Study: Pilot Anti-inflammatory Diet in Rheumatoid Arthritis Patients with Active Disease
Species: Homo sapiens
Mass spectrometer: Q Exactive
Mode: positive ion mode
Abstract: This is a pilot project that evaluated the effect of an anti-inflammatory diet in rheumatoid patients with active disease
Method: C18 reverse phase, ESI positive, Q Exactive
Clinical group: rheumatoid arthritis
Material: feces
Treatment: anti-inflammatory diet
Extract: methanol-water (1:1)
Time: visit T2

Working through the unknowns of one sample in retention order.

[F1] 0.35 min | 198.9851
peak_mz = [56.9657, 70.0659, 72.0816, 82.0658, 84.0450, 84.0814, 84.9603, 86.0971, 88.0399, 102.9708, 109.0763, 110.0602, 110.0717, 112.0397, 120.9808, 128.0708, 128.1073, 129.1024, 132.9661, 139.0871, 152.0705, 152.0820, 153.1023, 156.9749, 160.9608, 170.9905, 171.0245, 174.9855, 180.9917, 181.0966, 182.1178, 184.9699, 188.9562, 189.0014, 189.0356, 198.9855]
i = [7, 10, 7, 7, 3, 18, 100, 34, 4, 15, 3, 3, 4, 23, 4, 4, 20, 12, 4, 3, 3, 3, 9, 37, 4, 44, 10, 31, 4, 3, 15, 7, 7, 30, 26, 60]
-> Likely calcium adduct ion: CaC5H7N2O2S+. Confidence 0.53.

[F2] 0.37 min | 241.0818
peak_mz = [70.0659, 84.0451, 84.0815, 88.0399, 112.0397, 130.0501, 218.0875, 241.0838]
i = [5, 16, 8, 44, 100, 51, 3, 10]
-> Ion C10H13N2O5+, likely [M+H]+ of C10H12N2O5; structure open. Confidence 0.83.
Peak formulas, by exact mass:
- 241.0838 = precursor
- 130.0501 = C5H8NO3+
- 112.0397 = C5H6NO2+
- 88.0399 = C3H6NO2+
- 84.0815 = C5H10N+
- 84.0451 = C4H6NO+
- 70.0659 = C4H8N+
Possible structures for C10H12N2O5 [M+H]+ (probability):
- 2-acetamido-3-(3-hydroxy-4-oxo-1-pyridinyl)propanoic acid, CC(=O)NC(Cn1ccc(=O)c(O)c1)C(=O)O (in silico): 0.20
- not listed: 0.80

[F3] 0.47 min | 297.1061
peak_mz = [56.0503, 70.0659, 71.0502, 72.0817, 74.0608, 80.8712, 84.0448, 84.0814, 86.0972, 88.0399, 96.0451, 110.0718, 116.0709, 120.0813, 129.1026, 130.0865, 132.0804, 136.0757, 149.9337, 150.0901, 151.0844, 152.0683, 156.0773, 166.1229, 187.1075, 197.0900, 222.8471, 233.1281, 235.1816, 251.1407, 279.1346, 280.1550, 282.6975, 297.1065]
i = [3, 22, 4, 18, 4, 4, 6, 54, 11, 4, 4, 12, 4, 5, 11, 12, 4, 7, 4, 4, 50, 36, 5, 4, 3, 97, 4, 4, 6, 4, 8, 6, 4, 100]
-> Ion C11H18N2NaO6+, likely [M+Na]+ of C11H18N2O6; structure open. Confidence 0.88.
Peak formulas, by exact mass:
- 297.1065 = precursor
- 197.0900 = C7H14N2NaO3+
- 166.1229 = C10H16NO+
- 152.0683 = C6H11NNaO2+
- 151.0844 = C6H12N2NaO+
- 136.0757 = C8H10NO+
- 130.0865 = C6H12NO2+
- 129.1026 = C6H13N2O+
- 120.0813 = C8H10N+
- 116.0709 = C5H10NO2+
- 96.0451 = C5H6NO+
- 88.0399 = C3H6NO2+
- 86.0972 = C5H12N+
- 84.0814 = C5H10N+
- 84.0448 = C4H6NO+
- 72.0817 = C4H10N+
- 70.0659 = C4H8N+
Possible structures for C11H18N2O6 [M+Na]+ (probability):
- CC(=O)NCCCC(NC(=O)CCC(=O)O)C(=O)O (in silico): 0.12
- not listed: 0.88

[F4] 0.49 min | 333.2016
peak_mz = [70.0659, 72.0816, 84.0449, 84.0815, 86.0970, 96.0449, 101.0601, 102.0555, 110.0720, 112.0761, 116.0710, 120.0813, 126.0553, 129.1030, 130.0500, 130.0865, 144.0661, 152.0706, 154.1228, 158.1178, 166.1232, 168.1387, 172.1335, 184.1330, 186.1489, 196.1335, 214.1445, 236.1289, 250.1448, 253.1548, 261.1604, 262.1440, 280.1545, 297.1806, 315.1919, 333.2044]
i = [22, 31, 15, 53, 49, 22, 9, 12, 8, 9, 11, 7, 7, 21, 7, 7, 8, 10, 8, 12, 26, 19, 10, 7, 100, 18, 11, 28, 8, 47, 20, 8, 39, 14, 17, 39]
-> Ion formula probably C15H29N2O6+. Confidence 0.63.
Peak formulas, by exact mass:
- 333.2044 = precursor
- 315.1919 = C15H27N2O5+ (loss of H2O)
- 297.1806 = C15H25N2O4+ (loss of 2 H2O)
- 280.1545 = C15H22NO4+ (loss of 2 H2O + NH3)
- 262.1440 = C15H20NO3+ (loss of H9NO3)
- 261.1604 = C15H21N2O2+ (loss of H8O4)
- 253.1548 = C13H21N2O3+ (loss of C2H8O3)
- 250.1448 = C14H20NO3+ (loss of CH9NO3)
- 236.1289 = C13H18NO3+ (loss of C2H11NO3)
- 214.1445 = C11H20NO3+
- 196.1335 = C11H18NO2+
- 186.1489 = C10H20NO2+
- 184.1330 = C10H18NO2+
- 172.1335 = C9H18NO2+
- 168.1387 = C10H18NO+
- 166.1232 = C10H16NO+
- 158.1178 = C8H16NO2+
- 154.1228 = C9H16NO+
- 152.0706 = C8H10NO2+
- 144.0661 = C6H10NO3+
- 130.0865 = C6H12NO2+
- 130.0500 = C5H8NO3+
- 129.1030 = C6H13N2O+
- 126.0553 = C6H8NO2+
- 120.0813 = C8H10N+
- 116.0710 = C5H10NO2+
- 112.0761 = C6H10NO+
- 102.0555 = C4H8NO2+
- 101.0601 = C5H9O2+
- 96.0449 = C5H6NO+
- 86.0970 = C5H12N+
- 84.0815 = C5H10N+
- 84.0449 = C4H6NO+
- 72.0816 = C4H10N+
- 70.0659 = C4H8N+

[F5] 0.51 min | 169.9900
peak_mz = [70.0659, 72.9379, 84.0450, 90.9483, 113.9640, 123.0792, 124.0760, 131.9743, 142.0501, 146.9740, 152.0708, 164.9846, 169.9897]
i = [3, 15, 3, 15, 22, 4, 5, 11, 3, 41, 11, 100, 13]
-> Reads as inorganic or metal-containing ion. Confidence 0.80.

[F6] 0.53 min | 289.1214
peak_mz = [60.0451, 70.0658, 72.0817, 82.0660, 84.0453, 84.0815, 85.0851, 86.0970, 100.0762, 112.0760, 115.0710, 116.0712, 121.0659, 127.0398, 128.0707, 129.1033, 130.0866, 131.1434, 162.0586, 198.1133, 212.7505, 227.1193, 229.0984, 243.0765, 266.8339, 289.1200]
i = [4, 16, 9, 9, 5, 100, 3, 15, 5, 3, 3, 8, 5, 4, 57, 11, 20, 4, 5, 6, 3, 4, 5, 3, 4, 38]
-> Low-mass fragments fit 130.0866 C6H12NO2+, 128.0707 C6H10NO2+, 116.0712 C5H10NO2+, 100.0762 C5H10NO+, 86.0970 C5H12N+, 84.0815 C5H10N+, 70.0658 C4H8N+. Often a marker: 86.0970 (leucine or isoleucine immonium), 84.0815 (lysine or pipecolate immonium), 70.0658 (proline immonium); isomers are possible. Tentative formulas, best first: C12H21N2O4S+ 0.45. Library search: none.

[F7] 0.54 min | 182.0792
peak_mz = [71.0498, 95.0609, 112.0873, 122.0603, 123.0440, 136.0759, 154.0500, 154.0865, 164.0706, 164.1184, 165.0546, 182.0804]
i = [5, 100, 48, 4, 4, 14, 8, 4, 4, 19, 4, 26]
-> Low-mass fragments fit 112.0873 C5H10N3+. No confident formula. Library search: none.

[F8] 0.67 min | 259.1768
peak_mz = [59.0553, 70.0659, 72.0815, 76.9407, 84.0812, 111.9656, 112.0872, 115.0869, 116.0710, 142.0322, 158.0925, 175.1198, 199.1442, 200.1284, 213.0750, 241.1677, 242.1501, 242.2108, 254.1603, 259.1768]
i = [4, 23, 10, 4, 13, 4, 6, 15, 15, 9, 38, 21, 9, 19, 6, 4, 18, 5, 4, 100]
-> Tentatively Arg-C5:0, CCCCC(=O)NC(CCCNC(=N)N)C(=O)O or a related isomer (C11H22N4O3, [M+H]+). This structure is predicted, not taken from a compound database. Class: Carboxylic acids and derivatives. Confidence 0.52.
Peak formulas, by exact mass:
- 259.1768 = precursor
- 242.1501 = C11H20N3O3+ (loss of NH3)
- 200.1284 = C10H18NO3+ (loss of CH5N3)
- 199.1442 = C10H19N2O2+ (loss of CH4N2O)
- 175.1198 = C6H15N4O2+ (loss of C5H8O)
- 158.0925 = C6H12N3O2+
- 116.0710 = C5H10NO2+
- 115.0869 = C5H11N2O+
- 112.0872 = C5H10N3+
- 84.0812 = C5H10N+
- 72.0815 = C4H10N+
- 70.0659 = C4H8N+
Possible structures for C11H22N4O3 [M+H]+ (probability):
- Arg-C5:0, CCCCC(=O)NC(CCCNC(=N)N)C(=O)O (in silico): 0.52
- CC(C)CC(=O)NC(CCCNC(=N)N)C(=O)O (in silico): 0.04
- not listed: 0.44

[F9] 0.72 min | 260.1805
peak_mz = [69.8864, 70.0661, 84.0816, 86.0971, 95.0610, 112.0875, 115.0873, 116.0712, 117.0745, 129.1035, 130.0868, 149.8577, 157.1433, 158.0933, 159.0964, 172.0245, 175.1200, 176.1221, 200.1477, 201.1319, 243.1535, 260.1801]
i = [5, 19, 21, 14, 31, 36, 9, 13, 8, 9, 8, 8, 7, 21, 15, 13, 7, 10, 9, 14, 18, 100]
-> Ion C11H23N4O3+, likely [M+H]+ of C11H22N4O3; structure open. The selected precursor is its M+1 isotope peak. Confidence 0.73.

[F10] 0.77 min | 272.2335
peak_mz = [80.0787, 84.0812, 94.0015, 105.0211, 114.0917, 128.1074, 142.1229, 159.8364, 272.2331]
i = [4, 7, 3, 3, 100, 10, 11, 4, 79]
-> Ion C14H30N3O2+, likely [M+H]+ of C14H29N3O2; structure open. Confidence 0.72.
Peak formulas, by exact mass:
- 272.2331 = precursor
- 142.1229 = C8H16NO+
- 128.1074 = C7H14NO+
- 114.0917 = C6H12NO+
- 84.0812 = C5H10N+

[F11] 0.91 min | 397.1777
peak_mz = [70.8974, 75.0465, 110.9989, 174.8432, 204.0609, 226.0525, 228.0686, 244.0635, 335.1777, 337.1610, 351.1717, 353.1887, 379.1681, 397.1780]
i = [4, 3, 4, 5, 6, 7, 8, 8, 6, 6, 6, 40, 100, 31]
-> Mass differences fit H2O to 379.1681, CO2 to 353.1887. No confident formula. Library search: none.

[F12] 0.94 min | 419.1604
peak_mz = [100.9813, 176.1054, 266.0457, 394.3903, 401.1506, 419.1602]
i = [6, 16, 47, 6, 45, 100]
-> Ion formula probably C24H23N2O5+. Confidence 0.76.
Peak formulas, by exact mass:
- 419.1602 = precursor
- 401.1506 = C24H21N2O4+ (loss of H2O)
- 266.0457 = C15H8NO4+

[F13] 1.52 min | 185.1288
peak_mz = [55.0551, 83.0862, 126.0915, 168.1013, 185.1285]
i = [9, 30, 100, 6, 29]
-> Ion C9H17N2O2+, likely [M+H]+ of C9H16N2O2; structure open. Confidence 0.76.
Peak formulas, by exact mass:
- 185.1285 = precursor
- 168.1013 = C9H14NO2+ (loss of NH3)
- 126.0915 = C7H12NO+ (loss of C2H5NO)
- 83.0862 = C6H11+
- 55.0551 = C4H7+

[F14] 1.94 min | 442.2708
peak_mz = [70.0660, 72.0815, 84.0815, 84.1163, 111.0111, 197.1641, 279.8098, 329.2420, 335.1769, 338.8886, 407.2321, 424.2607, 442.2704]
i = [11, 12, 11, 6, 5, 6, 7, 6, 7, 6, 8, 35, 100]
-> Mass differences fit H2O to 424.2607. Low-mass fragments fit 84.0815 C5H10N+, 72.0815 C4H10N+. Often a marker: 84.0815 (lysine or pipecolate immonium); isomers are possible. No confident formula. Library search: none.

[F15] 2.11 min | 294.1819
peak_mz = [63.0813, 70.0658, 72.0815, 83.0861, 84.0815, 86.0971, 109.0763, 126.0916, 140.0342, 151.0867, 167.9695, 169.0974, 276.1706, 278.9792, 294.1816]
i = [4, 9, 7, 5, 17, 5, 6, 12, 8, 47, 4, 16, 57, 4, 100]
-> Tentative formulas, best first: C15H24N3O3+ 0.76. Top candidate: [M+H]+ of C15H23N3O3. Under C15H24N3O3+: assigned ions: 276.1706 C15H22N3O2+, 169.0974 C8H13N2O2+, 151.0867 C8H11N2O+, 140.0342 C6H6NO3+, 126.0916 C7H12NO+, 109.0763 C6H9N2+, 86.0971 C5H12N+, 84.0815 C5H10N+, 83.0861 C6H11+, 72.0815 C4H10N+, 70.0658 C4H8N+. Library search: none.
